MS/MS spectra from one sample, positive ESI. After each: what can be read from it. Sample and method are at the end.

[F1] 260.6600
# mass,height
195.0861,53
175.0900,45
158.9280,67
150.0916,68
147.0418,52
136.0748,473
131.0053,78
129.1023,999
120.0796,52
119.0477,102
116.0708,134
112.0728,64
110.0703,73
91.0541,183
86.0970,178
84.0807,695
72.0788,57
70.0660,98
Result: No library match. No confident formula. Observed at 175 s.

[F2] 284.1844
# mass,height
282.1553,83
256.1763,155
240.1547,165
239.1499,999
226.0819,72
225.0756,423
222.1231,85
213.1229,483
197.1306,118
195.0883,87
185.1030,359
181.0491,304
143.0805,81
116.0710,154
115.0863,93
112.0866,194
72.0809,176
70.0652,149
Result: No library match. No confident formula. By mass alone: 116.0710 C5H10NO2+, 112.0866 C5H10N3+, 72.0809 C4H10N+, 70.0652 C4H8N+. Observed at 175 s.

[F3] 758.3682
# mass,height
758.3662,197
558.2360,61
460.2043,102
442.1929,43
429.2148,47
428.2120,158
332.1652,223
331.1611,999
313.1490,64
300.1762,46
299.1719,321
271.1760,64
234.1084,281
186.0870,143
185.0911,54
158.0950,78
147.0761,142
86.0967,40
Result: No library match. Candidate ion formulas, none certain: C33H57N3NaO15+ 0.13. By mass alone: 147.0761 C5H11N2O3+. Observed at 181 s.

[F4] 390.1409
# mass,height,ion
313.2205,100,
312.2168,935,
259.1009,60,
258.0985,619,C12H12N5O2+
254.1463,43,
253.1434,536,C15H17N4+
235.1328,113,C14H19O3+
191.1068,144,C12H15O2+
164.0564,716,C6H6N5O+
153.0595,48,
152.0564,999,C5H6N5O+
149.0948,91,
135.0294,63,
107.0492,352,C7H7O+
Result: [M+H]+ of C17H19N5O6; best candidate, uncertain: O=c1[nH]c(NCc2ccc(O)cc2)nc2c1ncn2C1OC(CO)C(O)C1O. Observed at 185 s.
Ranked candidates for C17H19N5O6 [M+H]+: 0.65 O=c1[nH]c(NCc2ccc(O)cc2)nc2c1ncn2C1OC(CO)C(O)C1O | 0.35 other

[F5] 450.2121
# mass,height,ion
196.0687,102,
195.0651,999,C10H11O4+
151.0390,147,C8H7O3+
Result: Ion C23H32NO8+, likely [M]+ of C23H32NO8; structure open. Observed at 186 s.
Ranked candidates for C23H32NO8 [M]+: 0.20 COc1cc(C(O)C(CO)Oc2ccc(C(=O)OCC[N+](C)(C)C)cc2OC)ccc1O (in silico) | 0.80 other

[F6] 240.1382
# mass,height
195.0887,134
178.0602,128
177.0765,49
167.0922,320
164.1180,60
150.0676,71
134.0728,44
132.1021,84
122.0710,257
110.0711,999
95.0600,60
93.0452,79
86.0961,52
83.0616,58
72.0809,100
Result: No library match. No confident formula. By mass alone: 164.1180 C9H14N3+, 132.1021 C6H14NO2+, 86.0961 C5H12N+, 72.0809 C4H10N+. Observed at 191 s.

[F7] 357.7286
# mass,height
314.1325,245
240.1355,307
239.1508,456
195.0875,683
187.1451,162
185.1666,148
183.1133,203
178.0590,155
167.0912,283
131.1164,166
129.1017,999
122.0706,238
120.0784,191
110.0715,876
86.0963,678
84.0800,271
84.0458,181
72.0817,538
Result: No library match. No confident formula. By mass alone: 122.0706 C6H8N3+, 86.0963 C5H12N+, 84.0800 C5H10N+. Observed at 191 s.

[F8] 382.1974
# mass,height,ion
269.1122,440,C12H17N2O5+
251.1041,89,
223.1082,332,C11H15N2O3+
183.0832,78,
182.0807,999,C9H12NO3+
173.1284,288,C8H17N2O2+
173.0925,67,C7H13N2O3+
166.0576,78,
165.0540,519,C9H9O3+
156.0769,73,C6H10N3O2+
147.0434,61,C9H7O2+
136.0751,574,C8H10NO+
129.1027,80,C6H13N2O+
123.0413,54,
116.0696,56,C5H10NO2+
110.0713,103,C5H8N3+
87.1002,57,
86.0967,555,C5H12N+
Result: Ion C18H28N3O6+, likely [M+H]+ of C18H27N3O6; structure open. Observed at 192 s.
Ranked candidates for C18H27N3O6 [M+H]+: 0.14 Leu-Ser-Tyr, CC(C)CC(N)C(=O)NC(CO)C(=O)NC(Cc1ccc(O)cc1)C(=O)O | 0.08 Ile-Ser-Tyr, CCC(C)C(N)C(=O)NC(CO)C(=O)NC(Cc1ccc(O)cc1)C(=O)O | 0.78 other

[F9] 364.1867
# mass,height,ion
364.1866,65,C18H26N3O5+ precursor
268.1381,59,
267.1334,480,C13H19N2O4+ (loss of C5H7NO)
249.1223,77,C13H17N2O3+
231.1120,48,C13H15N2O2+
221.1286,114,C12H17N2O2+
199.1061,210,
181.0971,86,C9H13N2O2+
172.1155,62,
171.1124,999,C8H15N2O2+
167.0883,67,
166.0861,677,C9H12NO2+
153.1020,90,C8H13N2O+
126.0907,61,C7H12NO+
120.0804,343,C8H10N+
86.0966,67,C5H12N+
74.0600,161,C3H8NO+
70.0654,741,C4H8N+
Result: [M+H]+ of C18H25N3O5; a weak lead is Pro-Thr-Phe, CC(O)C(NC(=O)C1CCCN1)C(=O)NC(Cc1ccccc1)C(=O)O or something close to it. Observed at 193 s.
Ranked candidates for C18H25N3O5 [M+H]+: 0.36 Pro-Thr-Phe, CC(O)C(NC(=O)C1CCCN1)C(=O)NC(Cc1ccccc1)C(=O)O | 0.64 other

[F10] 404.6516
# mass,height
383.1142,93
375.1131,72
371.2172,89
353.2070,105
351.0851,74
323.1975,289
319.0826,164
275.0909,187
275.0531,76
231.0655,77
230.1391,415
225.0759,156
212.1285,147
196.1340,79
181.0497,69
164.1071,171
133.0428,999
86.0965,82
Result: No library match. No confident formula. By mass alone: 164.1071 C10H14NO+, 86.0965 C5H12N+. Observed at 195 s.

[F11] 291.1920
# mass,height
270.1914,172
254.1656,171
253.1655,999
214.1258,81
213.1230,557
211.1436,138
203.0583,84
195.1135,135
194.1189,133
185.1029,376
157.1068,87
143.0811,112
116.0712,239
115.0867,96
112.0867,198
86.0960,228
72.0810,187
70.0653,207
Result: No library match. No confident formula. By mass alone: 143.0811 C6H11N2O2+, 116.0712 C5H10NO2+, 115.0867 C5H11N2O+, 112.0867 C5H10N3+, 86.0960 C5H12N+, 72.0810 C4H10N+, 70.0653 C4H8N+. Observed at 196 s.

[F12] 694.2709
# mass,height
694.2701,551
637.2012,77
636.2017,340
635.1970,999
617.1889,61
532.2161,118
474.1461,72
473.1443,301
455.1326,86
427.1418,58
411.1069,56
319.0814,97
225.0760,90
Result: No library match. No confident formula. Neutral losses: C3H9N to 635.1970, C6H10O5 to 532.2161. Observed at 202 s.

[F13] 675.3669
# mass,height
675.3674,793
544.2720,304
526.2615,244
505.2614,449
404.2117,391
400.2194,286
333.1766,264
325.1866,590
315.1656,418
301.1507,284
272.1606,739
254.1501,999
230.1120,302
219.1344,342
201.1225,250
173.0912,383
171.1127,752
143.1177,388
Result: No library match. Candidate ion formulas, none certain: C36H55N2O8S+ 0.16. By mass alone: 173.0912 C7H13N2O3+, 171.1127 C8H15N2O2+, 143.1177 C7H15N2O+. Observed at 204 s.

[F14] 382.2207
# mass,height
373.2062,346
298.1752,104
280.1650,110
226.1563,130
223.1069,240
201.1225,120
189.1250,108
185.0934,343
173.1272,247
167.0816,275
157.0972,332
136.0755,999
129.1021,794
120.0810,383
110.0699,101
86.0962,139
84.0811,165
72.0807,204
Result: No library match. No confident formula. By mass alone: 167.0816 C8H11N2O2+, 157.0972 C7H13N2O2+, 136.0755 C8H10NO+, 129.1021 C6H13N2O+, 120.0810 C8H10N+, 86.0962 C5H12N+, 84.0811 C5H10N+, 72.0807 C4H10N+. Observed at 206 s.

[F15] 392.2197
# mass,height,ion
281.0736,134,
249.1594,165,C14H21N2O2+
183.1472,41,
183.1129,86,C9H15N2O2+
137.0793,78,
136.0752,999,C8H10NO+
129.1013,129,C6H13N2O+
120.0808,82,C8H10N+
116.0702,243,C5H10NO2+
110.0696,61,
86.0969,100,C5H12N+
84.0799,40,C5H10N+
70.0641,51,C4H8N+
Result: [M+H]+ of C20H29N3O5; a weak lead is Ile-Tyr-Pro, CCC(C)C(N)C(=O)NC(Cc1ccc(O)cc1)C(=O)N1CCCC1C(=O)O or something close to it. Class: Carboxylic acids and derivatives. Observed at 206 s.
Ranked candidates for C20H29N3O5 [M+H]+: 0.06 Leu-Tyr-Pro, CC(C)CC(N)C(=O)NC(Cc1ccc(O)cc1)C(=O)N1CCCC1C(=O)O | 0.04 Ile-Tyr-Pro, CCC(C)C(N)C(=O)NC(Cc1ccc(O)cc1)C(=O)N1CCCC1C(=O)O | 0.90 other

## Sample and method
Source given for the study: food metagenome
MS platform: maXis
Preparation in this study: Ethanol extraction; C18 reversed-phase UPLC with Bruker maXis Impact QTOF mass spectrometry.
Material: food
Extract: ethanol
Method: C18 RP-UPLC, Bruker maXis Impact QTOF
Study: ONR - Human Diet - QTOF
Accession: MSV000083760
